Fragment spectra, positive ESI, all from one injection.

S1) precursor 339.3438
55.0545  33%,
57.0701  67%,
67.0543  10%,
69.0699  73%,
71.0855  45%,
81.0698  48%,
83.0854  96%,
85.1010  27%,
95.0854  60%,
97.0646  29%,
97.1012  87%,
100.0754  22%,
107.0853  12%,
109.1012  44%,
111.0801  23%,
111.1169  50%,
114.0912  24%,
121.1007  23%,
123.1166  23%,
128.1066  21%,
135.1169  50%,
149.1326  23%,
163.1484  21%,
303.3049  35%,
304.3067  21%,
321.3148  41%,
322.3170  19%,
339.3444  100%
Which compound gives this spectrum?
A weak lead: FA 22:1 amide, C22H43NO, [M+H]+. The selected precursor is its M+1 isotope peak. tR 472 s.

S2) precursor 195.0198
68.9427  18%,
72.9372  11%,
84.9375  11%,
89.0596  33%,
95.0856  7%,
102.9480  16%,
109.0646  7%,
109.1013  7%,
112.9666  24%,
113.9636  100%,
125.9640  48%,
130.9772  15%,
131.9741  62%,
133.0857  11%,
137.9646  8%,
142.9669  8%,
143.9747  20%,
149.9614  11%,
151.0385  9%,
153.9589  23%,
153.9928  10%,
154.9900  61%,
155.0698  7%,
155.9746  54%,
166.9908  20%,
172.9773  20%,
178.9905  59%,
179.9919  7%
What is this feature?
Reads as inorganic or metal-containing ion. A better scan would help confirm this. tR 474 s.

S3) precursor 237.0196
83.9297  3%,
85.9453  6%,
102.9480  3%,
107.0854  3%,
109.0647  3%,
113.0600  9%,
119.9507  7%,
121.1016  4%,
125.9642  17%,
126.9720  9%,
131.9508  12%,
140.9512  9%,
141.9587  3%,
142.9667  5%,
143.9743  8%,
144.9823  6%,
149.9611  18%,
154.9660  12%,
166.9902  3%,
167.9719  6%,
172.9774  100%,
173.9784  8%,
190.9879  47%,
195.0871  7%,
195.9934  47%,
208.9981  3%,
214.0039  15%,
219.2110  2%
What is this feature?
Reads as inorganic or metal-containing ion. tR 476 s.

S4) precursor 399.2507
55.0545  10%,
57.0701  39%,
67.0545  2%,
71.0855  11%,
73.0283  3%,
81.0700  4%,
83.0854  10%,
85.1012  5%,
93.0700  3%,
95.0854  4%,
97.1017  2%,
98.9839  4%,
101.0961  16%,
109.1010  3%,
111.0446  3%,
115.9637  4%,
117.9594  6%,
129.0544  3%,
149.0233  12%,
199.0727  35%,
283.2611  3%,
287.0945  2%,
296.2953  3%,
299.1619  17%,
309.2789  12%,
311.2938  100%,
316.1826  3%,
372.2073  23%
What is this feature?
Likely Tri(butoxyethyl)phosphate, CCCCOCCOP(=O)(OCCOCCCC)OCCOCCCC (C18H39O7P, [M+H]+). tR 476 s.

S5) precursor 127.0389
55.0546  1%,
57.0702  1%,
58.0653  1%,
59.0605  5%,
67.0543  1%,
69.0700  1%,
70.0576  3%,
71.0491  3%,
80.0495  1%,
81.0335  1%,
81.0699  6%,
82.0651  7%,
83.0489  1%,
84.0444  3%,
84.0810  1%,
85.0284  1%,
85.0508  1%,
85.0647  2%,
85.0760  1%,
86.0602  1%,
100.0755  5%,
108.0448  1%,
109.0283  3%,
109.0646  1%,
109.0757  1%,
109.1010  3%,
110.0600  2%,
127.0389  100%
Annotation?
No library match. No formula scored well. Precursor loses H2O to 109.0283, C2H2O to 85.0284, CO2 to 83.0489, CH2O2 to 81.0335. Low-mass fragments fit 109.0283 C6H5O2+, 85.0284 C4H5O2+, 83.0489 C5H7O+, 81.0335 C5H5O+, 71.0491 C4H7O+, 67.0543 C5H7+, 55.0546 C4H7+. tR 477 s.

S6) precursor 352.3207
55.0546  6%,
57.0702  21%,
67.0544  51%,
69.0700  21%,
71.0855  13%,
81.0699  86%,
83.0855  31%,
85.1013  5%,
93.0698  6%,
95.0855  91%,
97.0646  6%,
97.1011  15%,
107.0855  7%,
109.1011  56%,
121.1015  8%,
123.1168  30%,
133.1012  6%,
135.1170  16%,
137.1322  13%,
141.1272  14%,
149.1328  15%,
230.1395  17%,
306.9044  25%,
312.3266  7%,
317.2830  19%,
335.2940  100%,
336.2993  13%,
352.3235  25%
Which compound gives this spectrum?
A weak lead: FA 22:3, C22H38O2, [M+NH4]+. tR 479 s.
Peak formulas, by exact mass: 352.3235: precursor; 335.2940: C22H39O2+ loss of NH3; 317.2830: C22H37O+ loss of H2O + NH3; 149.1328: C11H17+; 141.1272: C9H17O+; 137.1322: C10H17+; 135.1170: C10H15+; 133.1012: C10H13+; 123.1168: C9H15+; 121.1015: C9H13+; 109.1011: C8H13+; 107.0855: C8H11+; 97.1011: C7H13+; 97.0646: C6H9O+; 95.0855: C7H11+; 93.0698: C7H9+; 85.1013: C6H13+; 83.0855: C6H11+; 81.0699: C6H9+; 71.0855: C5H11+; 69.0700: C5H9+; 67.0544: C5H7+; 57.0702: C4H9+; 55.0546: C4H7+

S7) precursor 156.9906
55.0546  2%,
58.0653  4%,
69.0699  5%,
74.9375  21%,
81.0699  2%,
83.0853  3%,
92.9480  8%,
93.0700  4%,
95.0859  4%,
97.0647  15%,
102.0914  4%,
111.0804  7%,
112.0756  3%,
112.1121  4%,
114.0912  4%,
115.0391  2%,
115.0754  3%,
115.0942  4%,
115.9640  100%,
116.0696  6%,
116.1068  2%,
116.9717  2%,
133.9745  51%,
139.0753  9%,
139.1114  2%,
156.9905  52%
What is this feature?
Reads as inorganic or metal-containing ion. A better scan would help confirm this. tR 479 s.

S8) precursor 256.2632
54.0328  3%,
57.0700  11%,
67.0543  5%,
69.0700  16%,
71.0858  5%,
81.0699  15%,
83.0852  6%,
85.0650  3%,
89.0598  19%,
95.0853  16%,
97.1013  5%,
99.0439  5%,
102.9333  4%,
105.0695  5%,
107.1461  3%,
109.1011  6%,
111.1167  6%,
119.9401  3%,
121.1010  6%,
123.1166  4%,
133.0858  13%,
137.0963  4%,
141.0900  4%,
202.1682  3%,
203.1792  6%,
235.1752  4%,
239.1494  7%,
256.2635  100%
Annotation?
Ion formula probably C16H34NO+. tR 480 s.
Peak formulas, by exact mass: 256.2635: precursor; 123.1166: C9H15+; 121.1010: C9H13+; 111.1167: C8H15+; 109.1011: C8H13+; 97.1013: C7H13+; 95.0853: C7H11+; 85.0650: C5H9O+; 83.0852: C6H11+; 81.0699: C6H9+; 71.0858: C5H11+; 69.0700: C5H9+; 67.0543: C5H7+; 57.0700: C4H9+; 54.0328: C3H4N+

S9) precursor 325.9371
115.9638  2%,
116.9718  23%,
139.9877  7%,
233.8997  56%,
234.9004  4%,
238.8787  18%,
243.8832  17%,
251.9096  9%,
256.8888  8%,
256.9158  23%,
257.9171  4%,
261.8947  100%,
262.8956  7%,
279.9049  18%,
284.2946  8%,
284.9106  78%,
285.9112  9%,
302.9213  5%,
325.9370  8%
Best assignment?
Reads as inorganic or metal-containing ion. tR 482 s.

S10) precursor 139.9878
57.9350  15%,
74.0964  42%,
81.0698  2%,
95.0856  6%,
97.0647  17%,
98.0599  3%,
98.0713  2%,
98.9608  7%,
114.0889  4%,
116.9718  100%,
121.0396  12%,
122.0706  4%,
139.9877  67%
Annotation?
Reads as inorganic or metal-containing ion. A better scan would help confirm this. tR 483 s.

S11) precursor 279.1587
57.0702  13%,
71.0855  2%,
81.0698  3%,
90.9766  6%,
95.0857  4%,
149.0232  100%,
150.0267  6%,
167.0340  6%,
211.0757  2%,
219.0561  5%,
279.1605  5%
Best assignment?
[M+H]+ of C16H22O4; best candidate, uncertain: MEHP, CCCCC(CC)COC(=O)c1ccccc1C(=O)O. Likely class: Benzene and substituted derivatives. tR 484 s.
Peak formulas, by exact mass: 279.1605: precursor; 167.0340: C8H7O4+; 149.0232: C8H5O3+; 95.0857: C7H11+; 57.0702: C4H9+
Structure candidates for C16H22O4 [M+H]+, most likely first: MEHP, CCCCC(CC)COC(=O)c1ccccc1C(=O)O, p=64%; Octyl hydrogen phthalate, CCCCCCCCOC(=O)c1ccccc1C(=O)O, p=4%; none of these, p=32%

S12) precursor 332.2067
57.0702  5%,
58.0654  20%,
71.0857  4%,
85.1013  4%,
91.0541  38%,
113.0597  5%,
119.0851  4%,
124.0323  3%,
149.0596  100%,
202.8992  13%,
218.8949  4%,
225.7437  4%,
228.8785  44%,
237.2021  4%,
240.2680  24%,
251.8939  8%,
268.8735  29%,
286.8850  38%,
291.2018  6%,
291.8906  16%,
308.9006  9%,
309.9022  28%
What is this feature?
Ion formula probably C16H30NO6+. This spectrum alone may not be enough to confirm it. tR 484 s.

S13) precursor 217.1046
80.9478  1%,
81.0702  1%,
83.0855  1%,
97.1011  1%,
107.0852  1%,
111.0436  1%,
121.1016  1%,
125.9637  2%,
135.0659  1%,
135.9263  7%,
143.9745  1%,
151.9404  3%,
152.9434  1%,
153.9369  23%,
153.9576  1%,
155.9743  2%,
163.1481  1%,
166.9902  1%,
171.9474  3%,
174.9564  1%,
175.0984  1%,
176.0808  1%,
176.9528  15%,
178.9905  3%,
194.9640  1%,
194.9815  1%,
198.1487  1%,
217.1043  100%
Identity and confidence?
Ion formula probably C8H18NaO5+. A better scan would help confirm this. tR 488 s.

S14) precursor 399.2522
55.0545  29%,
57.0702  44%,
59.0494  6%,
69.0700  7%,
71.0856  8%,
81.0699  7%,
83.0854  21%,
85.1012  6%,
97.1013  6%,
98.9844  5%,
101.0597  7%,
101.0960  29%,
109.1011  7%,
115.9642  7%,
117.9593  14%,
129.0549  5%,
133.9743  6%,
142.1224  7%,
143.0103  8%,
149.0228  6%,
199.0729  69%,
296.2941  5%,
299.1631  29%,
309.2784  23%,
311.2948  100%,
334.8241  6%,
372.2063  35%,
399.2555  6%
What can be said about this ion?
Likely Tri(butoxyethyl)phosphate, CCCCOCCOP(=O)(OCCOCCCC)OCCOCCCC (C18H39O7P, [M+H]+). tR 488 s.

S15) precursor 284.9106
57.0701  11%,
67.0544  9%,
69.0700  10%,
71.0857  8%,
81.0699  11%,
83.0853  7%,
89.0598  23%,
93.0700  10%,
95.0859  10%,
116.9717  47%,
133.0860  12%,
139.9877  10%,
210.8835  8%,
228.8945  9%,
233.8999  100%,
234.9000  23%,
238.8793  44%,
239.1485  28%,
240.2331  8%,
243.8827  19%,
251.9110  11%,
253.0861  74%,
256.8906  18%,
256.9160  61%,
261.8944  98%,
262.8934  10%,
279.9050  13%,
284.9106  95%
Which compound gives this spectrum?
Reads as inorganic or metal-containing ion. tR 490 s.

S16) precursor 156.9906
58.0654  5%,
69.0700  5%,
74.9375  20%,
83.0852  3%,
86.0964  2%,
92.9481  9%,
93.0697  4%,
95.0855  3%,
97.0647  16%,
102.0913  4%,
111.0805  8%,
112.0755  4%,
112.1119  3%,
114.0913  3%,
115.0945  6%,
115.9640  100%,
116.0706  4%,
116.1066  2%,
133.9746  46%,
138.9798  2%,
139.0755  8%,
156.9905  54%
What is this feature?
Reads as inorganic or metal-containing ion. A better scan would help confirm this. tR 490 s.

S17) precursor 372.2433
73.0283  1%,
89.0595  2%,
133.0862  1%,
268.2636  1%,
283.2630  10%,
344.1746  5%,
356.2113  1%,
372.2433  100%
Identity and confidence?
Ion formula probably C25H30N3+. tR 491 s.

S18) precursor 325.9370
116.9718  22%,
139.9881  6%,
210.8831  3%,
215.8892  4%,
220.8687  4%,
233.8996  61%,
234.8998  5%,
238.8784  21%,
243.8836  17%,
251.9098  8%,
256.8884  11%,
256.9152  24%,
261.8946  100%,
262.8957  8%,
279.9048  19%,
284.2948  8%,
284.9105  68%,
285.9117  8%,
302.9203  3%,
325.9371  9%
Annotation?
Reads as inorganic or metal-containing ion. tR 492 s.

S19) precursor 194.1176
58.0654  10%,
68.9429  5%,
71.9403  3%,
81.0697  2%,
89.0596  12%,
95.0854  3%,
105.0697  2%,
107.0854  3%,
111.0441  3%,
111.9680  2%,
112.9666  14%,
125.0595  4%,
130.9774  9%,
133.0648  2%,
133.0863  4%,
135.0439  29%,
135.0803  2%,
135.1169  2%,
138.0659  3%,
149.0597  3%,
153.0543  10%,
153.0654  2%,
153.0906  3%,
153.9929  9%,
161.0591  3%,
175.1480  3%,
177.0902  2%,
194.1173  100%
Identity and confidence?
Ion C11H16NO2+, likely [M+H]+ of C11H15NO2; structure open. tR 493 s.
Peak formulas, by exact mass: 194.1173: precursor; 177.0902: C11H13O2+ loss of NH3; 153.0906: C9H13O2+ loss of C2H3N; 149.0597: C9H9O2+ loss of C2H7N; 135.1169: C10H15+ loss of CHNO2; 135.0803: C9H11O+ loss of C2H5NO; 135.0439: C8H7O2+ loss of C3H9N; 133.0648: C9H9O+ loss of C2H7NO; 125.0595: C7H9O2+ loss of C4H7N; 111.0441: C6H7O2+ loss of C5H9N; 107.0854: C8H11+ loss of C3H5NO2; 105.0697: C8H9+ loss of C3H7NO2; 95.0854: C7H11+ loss of C4H5NO2; 81.0697: C6H9+; 58.0654: C3H8N+
Structure candidates for C11H15NO2 [M+H]+, most likely first: 3,4-Methylenedioxy-N-methylamphetamine (MDMA), CNC(C)Cc1ccc2c(c1)OCO2, p=7%; 1,3-Benzodioxolylbutanamine, CCC(N)Cc1ccc2c(c1)OCO2, p=5%; CC(N)C(C)c1ccc2cc1OCO2, p=5%; none of these, p=83%

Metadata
Instrument: Q Exactive
Method: C18 positive ESI Q Exactive Plus
Run type: blank
Dataset: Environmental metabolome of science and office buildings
Tags: built environment
